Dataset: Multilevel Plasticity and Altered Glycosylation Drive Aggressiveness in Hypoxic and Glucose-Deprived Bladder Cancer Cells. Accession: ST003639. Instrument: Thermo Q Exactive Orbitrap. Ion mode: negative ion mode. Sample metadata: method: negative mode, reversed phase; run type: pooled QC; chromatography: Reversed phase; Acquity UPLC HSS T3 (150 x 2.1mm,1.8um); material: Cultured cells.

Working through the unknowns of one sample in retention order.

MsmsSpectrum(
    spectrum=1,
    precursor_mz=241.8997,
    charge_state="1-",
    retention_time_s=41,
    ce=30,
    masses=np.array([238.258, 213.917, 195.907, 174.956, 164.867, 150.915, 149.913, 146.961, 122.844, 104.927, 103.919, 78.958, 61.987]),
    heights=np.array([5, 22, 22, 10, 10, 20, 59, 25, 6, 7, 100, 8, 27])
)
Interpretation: Reads as inorganic or metal-containing ion.

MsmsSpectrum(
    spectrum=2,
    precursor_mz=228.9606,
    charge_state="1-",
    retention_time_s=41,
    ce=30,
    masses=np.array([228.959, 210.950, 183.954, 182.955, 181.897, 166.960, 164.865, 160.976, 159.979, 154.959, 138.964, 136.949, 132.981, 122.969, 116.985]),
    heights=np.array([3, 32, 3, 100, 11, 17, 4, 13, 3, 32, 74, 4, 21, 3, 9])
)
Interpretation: Reads as inorganic or metal-containing ion.

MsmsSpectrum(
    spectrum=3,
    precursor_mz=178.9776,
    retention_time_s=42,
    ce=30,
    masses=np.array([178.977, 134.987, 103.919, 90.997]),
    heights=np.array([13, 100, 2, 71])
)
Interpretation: Reads as inorganic or metal-containing ion. This scan alone may not settle the call.

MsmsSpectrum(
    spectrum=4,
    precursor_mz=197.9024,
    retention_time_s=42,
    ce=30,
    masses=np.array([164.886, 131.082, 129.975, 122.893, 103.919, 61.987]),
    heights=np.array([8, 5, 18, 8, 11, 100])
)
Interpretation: Reads as inorganic or metal-containing ion. The spectrum may be mixed.

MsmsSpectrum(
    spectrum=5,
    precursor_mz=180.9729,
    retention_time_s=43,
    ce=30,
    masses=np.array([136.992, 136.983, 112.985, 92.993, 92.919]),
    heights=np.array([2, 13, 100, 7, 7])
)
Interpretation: Tentatively Trifluoroacetic acid, O=C(O)C(F)(F)F (C2HF3O2, [M-H+HCOONa]-). This ion alone may not settle the call.
Annotated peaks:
- 112.985 C2F3O2- (loss of CHNaO2)
- 136.983 C2HF3NaO2- (loss of CO2)

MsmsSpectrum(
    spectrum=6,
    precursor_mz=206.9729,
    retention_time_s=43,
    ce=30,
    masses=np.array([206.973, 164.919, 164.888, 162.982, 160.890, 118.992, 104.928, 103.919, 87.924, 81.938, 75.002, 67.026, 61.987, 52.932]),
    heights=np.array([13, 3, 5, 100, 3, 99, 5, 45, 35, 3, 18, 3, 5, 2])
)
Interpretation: Reads as inorganic or metal-containing ion.

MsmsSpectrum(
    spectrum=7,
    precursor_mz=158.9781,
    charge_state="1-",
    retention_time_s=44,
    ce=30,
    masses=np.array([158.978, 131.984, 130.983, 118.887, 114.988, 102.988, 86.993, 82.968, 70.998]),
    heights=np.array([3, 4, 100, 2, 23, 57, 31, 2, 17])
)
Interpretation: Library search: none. No confident formula. Precursor loses CO to 130.983, CO2 to 114.988.

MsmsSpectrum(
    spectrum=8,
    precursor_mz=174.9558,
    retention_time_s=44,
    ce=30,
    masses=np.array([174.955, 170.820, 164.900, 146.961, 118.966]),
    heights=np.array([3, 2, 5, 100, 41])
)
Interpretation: Reads as inorganic or metal-containing ion.
